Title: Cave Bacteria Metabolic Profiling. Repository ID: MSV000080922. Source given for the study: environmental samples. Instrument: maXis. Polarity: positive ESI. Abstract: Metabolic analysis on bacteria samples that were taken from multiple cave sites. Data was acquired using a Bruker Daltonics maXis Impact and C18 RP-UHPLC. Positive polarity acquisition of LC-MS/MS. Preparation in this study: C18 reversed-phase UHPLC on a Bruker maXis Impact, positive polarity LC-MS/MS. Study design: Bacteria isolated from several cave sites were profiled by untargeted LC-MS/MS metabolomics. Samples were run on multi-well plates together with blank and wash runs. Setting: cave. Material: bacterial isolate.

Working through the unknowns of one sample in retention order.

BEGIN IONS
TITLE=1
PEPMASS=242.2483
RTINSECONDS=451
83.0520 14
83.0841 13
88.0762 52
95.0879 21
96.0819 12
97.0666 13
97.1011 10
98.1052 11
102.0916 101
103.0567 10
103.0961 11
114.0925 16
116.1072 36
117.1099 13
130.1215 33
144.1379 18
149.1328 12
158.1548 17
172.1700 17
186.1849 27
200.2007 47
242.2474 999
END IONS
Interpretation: C15H32NO+; most likely C15H31NO as [M+H]+. No structure assigned.
Peak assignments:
242.2474: C15H32NO+ (precursor)
200.2007: C12H26NO+ loss of C3H6
186.1849: C11H24NO+ loss of C4H8
172.1700: C10H22NO+ loss of C5H10
158.1548: C9H20NO+ loss of C6H12
144.1379: C8H18NO+ loss of C7H14
130.1215: C7H16NO+
116.1072: C6H14NO+
114.0925: C6H12NO+
102.0916: C5H12NO+
97.1011: C7H13+
97.0666: C6H9O+
96.0819: C6H10N+
88.0762: C4H10NO+
83.0841: C6H11+

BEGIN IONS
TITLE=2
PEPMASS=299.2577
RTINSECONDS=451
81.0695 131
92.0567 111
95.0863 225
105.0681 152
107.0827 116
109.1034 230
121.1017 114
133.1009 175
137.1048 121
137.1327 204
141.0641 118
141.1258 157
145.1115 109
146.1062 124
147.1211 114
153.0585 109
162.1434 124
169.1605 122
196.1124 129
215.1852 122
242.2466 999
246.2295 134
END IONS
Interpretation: Best ion formula, uncertain: C18H35O3+. This scan alone may not settle the call. Some main peaks are unassigned, so the spectrum may be mixed.

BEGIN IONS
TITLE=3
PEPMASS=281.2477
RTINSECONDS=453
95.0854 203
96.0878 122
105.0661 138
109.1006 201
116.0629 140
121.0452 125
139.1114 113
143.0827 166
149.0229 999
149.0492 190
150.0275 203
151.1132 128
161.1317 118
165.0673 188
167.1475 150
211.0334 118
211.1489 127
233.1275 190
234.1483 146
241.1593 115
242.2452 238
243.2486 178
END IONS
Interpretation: Best ion formula, uncertain: C18H33O2+. This scan alone may not settle the call. Some main peaks are unassigned, so the spectrum may be mixed.

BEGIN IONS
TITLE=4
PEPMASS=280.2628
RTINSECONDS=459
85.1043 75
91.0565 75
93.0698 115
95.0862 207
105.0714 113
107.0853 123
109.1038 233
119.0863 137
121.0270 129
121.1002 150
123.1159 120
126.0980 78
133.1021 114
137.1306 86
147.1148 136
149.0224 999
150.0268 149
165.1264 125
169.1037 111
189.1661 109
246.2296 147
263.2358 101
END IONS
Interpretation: Best ion formula, uncertain: C18H34NO+. Some main peaks are unassigned, so the spectrum may be mixed.

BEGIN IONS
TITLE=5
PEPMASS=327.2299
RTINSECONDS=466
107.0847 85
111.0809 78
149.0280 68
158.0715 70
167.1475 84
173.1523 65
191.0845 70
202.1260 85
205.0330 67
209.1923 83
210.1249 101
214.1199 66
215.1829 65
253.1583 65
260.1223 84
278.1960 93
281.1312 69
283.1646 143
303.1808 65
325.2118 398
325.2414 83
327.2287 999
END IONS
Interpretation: The ion is C20H32NaO2+. Another ion of the same compound would help confirm this.

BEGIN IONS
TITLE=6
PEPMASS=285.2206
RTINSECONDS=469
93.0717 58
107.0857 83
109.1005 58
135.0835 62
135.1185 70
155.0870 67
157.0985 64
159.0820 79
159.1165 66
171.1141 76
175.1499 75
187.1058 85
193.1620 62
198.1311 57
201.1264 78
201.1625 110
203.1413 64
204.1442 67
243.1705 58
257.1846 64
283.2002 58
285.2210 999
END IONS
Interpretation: Best ion formula, uncertain: C20H29O+.

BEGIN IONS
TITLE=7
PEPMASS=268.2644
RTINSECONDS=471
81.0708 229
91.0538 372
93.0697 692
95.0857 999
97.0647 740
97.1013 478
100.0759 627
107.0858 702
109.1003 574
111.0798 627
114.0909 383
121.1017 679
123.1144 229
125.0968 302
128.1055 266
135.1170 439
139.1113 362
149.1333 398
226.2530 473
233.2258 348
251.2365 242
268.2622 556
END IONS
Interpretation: Tentatively the lipid FA 17:1 amide (C17H33NO, [M+H]+).
Peak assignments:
268.2622: C17H34NO+ (precursor)
251.2365: C17H31O+ loss of NH3
233.2258: C17H29+ loss of H2O + NH3
226.2530: C15H32N+ loss of C2H2O
139.1113: C9H15O+
135.1170: C10H15+
128.1055: C7H14NO+
125.0968: C8H13O+
121.1017: C9H13+
114.0909: C6H12NO+
111.0798: C7H11O+
109.1003: C8H13+
107.0858: C8H11+
100.0759: C5H10NO+
97.1013: C7H13+
97.0647: C6H9O+
95.0857: C7H11+
93.0697: C7H9+
91.0538: C7H7+
81.0708: C6H9+

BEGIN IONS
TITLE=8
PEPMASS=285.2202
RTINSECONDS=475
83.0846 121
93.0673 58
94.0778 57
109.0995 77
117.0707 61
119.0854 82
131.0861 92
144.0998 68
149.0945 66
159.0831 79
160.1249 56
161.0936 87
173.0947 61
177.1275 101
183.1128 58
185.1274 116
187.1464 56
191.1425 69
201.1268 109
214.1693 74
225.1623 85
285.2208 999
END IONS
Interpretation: Best ion formula, uncertain: C20H29O+.
Peak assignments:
285.2208: C20H29O+ (precursor)
225.1623: C17H21+ loss of C3H8O
201.1268: C14H17O+ loss of C6H12
191.1425: C13H19O+ loss of C7H10
187.1464: C14H19+ loss of C6H10O
177.1275: C12H17O+
173.0947: C12H13O+
149.0945: C10H13O+
131.0861: C10H11+
119.0854: C9H11+
117.0707: C9H9+
109.0995: C8H13+
83.0846: C6H11+

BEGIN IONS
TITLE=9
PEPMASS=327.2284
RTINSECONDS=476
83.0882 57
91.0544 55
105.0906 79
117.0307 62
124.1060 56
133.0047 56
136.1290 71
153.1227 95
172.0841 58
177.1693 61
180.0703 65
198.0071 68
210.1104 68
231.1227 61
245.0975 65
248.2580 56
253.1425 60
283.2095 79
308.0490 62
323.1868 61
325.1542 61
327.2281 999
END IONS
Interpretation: The ion is C20H32NaO2+. Another ion of the same compound would help confirm this.

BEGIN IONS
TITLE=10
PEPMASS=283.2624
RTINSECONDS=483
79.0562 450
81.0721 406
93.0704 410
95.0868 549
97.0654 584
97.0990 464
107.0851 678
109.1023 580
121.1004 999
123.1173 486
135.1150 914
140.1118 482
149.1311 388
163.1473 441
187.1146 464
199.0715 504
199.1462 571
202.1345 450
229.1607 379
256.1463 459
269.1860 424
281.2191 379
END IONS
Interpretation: Best ion formula, uncertain: C18H35O2+. Some main peaks are unassigned, so the spectrum may be mixed.

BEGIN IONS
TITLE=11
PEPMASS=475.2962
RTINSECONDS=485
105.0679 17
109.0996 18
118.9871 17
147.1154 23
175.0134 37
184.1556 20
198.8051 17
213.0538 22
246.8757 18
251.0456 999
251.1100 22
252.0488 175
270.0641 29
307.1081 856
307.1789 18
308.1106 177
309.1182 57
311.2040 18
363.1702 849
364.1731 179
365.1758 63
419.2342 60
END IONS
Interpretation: [M+H]+ of C28H43O4P; best candidate, uncertain: bis(2,4-ditert-butylphenyl) hydrogen phosphate, CC(C)(C)c1ccc(OP(=O)(O)Oc2ccc(C(C)(C)C)cc2C(C)(C)C)c(C(C)(C)C)c1. Class: Organic phosphoric acids and derivatives.
Chance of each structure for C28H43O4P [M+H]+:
bis(2,4-ditert-butylphenyl) hydrogen phosphate, CC(C)(C)c1ccc(OP(=O)(O)Oc2ccc(C(C)(C)C)cc2C(C)(C)C)c(C(C)(C)C)c1: 56%
something else: 44%
Peak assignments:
419.2342: C24H36O4P+ loss of C4H8
363.1702: C20H28O4P+
307.1081: C16H20O4P+
251.0456: C12H12O4P+

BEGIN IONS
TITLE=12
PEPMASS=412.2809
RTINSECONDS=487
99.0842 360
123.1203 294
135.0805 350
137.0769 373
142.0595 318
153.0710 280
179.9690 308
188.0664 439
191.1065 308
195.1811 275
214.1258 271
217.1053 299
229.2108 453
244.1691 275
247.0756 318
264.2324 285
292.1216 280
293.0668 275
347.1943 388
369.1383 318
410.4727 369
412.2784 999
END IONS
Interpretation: The ion is C24H39NNaO3+. Another ion of the same compound would help confirm this. Some main peaks are unassigned, so the spectrum may be mixed.

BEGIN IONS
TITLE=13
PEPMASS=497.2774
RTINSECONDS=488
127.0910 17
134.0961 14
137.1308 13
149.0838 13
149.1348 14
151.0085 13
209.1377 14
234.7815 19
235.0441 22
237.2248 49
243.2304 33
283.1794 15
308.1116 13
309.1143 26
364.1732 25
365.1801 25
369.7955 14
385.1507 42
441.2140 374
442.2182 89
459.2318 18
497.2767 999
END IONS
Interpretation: [M+Na]+ of C28H43O4P; best candidate, uncertain: bis(2,4-ditert-butylphenyl) hydrogen phosphate, CC(C)(C)c1ccc(OP(=O)(O)Oc2ccc(C(C)(C)C)cc2C(C)(C)C)c(C(C)(C)C)c1. Class: Organic phosphoric acids and derivatives. Another ion of the same compound would help confirm this.
Peak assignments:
497.2767: C28H43NaO4P+ (precursor)
441.2140: C24H35NaO4P+ loss of C4H8
385.1507: C20H27NaO4P+

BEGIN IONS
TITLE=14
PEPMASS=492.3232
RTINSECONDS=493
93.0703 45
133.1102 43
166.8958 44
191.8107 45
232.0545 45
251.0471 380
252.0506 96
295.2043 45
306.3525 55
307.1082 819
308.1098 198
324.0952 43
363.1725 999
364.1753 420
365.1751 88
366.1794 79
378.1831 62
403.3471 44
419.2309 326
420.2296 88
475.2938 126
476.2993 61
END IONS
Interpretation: [M+NH4]+ of C28H43O4P; best candidate, uncertain: bis(2,4-ditert-butylphenyl) hydrogen phosphate, CC(C)(C)c1ccc(OP(=O)(O)Oc2ccc(C(C)(C)C)cc2C(C)(C)C)c(C(C)(C)C)c1. Class: Organic phosphoric acids and derivatives.
Chance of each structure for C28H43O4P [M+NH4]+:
bis(2,4-ditert-butylphenyl) hydrogen phosphate, CC(C)(C)c1ccc(OP(=O)(O)Oc2ccc(C(C)(C)C)cc2C(C)(C)C)c(C(C)(C)C)c1: 59%
bis(2,6-ditert-butylphenyl) hydrogen phosphate, CC(C)(C)c1cccc(C(C)(C)C)c1OP(=O)(O)Oc1c(C(C)(C)C)cccc1C(C)(C)C: 4%
bis(3,5-ditert-butylphenyl) hydrogen phosphate, CC(C)(C)c1cc(OP(=O)(O)Oc2cc(C(C)(C)C)cc(C(C)(C)C)c2)cc(C(C)(C)C)c1: 3%
something else: 34%
Peak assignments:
475.2938: C28H44O4P+ loss of NH3
420.2296: C23H35NO4P+ loss of C5H12
419.2309: C24H36O4P+ loss of C4H11N
378.1831: C20H29NO4P+
363.1725: C20H28O4P+
307.1082: C16H20O4P+
93.0703: C7H9+

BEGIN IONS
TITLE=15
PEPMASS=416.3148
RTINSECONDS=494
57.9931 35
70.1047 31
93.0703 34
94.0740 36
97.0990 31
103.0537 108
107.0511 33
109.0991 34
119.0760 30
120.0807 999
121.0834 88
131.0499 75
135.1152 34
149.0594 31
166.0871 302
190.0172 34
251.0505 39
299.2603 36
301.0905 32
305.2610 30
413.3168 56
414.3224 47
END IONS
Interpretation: Tentatively the lipid FA 17:1 amide of phenylalanine (C26H41NO3, [M+H]+).
Peak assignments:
166.0871: C9H12NO2+
131.0499: C9H7O+
120.0807: C8H10N+
103.0537: C8H7+

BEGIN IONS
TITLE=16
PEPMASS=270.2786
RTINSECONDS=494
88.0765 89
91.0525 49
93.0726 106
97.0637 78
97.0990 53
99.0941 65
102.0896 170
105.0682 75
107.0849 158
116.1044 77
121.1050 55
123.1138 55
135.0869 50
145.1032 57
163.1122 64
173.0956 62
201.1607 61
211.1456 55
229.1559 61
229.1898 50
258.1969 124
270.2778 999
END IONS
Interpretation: The ion is C17H36NO+. This scan alone may not settle the call.

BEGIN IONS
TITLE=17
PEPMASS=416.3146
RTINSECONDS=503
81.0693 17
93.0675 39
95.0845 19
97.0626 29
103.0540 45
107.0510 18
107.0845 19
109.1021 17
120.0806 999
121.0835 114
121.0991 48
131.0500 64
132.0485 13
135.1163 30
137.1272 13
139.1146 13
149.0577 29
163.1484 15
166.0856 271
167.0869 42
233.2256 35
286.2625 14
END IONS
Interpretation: Likely the lipid FA 17:1 amide of phenylalanine (C26H41NO3, [M+H]+).
Peak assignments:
166.0856: C9H12NO2+
131.0500: C9H7O+
120.0806: C8H10N+
103.0540: C8H7+

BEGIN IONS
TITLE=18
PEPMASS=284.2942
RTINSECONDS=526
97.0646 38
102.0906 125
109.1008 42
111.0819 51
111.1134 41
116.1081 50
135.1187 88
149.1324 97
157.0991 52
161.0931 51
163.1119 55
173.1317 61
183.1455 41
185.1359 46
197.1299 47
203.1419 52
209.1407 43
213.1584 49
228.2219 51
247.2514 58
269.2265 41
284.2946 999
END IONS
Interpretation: Best ion formula, uncertain: C18H38NO+.

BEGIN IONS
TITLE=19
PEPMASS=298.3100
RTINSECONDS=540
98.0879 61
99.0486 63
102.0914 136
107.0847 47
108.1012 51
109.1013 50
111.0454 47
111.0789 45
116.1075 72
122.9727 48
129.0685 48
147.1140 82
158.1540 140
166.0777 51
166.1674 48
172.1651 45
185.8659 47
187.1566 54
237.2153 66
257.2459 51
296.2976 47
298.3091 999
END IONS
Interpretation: Best ion formula, uncertain: C19H40NO+.

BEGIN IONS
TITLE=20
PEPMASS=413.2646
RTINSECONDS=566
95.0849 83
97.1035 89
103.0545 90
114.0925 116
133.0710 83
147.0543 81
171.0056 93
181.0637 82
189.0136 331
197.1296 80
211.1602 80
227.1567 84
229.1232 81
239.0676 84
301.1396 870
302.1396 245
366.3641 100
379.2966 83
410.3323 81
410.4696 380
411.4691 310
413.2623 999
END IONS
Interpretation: [M+Na]+ of C24H38O4; a weak lead is Dioctyl Phthalate, CCCCCCCCOC(=O)c1ccccc1C(=O)OCCCCCCCC or something close to it.

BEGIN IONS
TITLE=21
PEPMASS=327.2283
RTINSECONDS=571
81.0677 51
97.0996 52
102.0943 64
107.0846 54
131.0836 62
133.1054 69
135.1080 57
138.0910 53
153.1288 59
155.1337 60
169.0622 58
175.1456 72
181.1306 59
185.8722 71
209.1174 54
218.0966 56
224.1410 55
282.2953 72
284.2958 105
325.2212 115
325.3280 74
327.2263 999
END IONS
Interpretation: The ion is C20H32NaO2+. Another ion of the same compound would help confirm this.

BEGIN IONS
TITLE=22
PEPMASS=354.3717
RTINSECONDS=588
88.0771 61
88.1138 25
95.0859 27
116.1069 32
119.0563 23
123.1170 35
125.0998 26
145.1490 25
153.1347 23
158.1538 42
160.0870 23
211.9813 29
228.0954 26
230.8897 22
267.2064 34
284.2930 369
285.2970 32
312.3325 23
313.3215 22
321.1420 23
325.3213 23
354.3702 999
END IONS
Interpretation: C23H48NO+; most likely C23H47NO as [M+H]+. No structure assigned. Class: Fatty Acyls.
Chance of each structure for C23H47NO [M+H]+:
amylamine-C18:0, CCCCCCCCCCCCCCCCCC(=O)NCCCCC: 10%
N-(3-methylbutyl)octadecanamide, CCCCCCCCCCCCCCCCCC(=O)NCCC(C)C: 8%
something else: 82%
Peak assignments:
354.3702: C23H48NO+ (precursor)
284.2930: C18H38NO+ loss of C5H10
158.1538: C9H20NO+
123.1170: C9H15+
116.1069: C6H14NO+
95.0859: C7H11+
88.1138: C5H14N+
88.0771: C4H10NO+
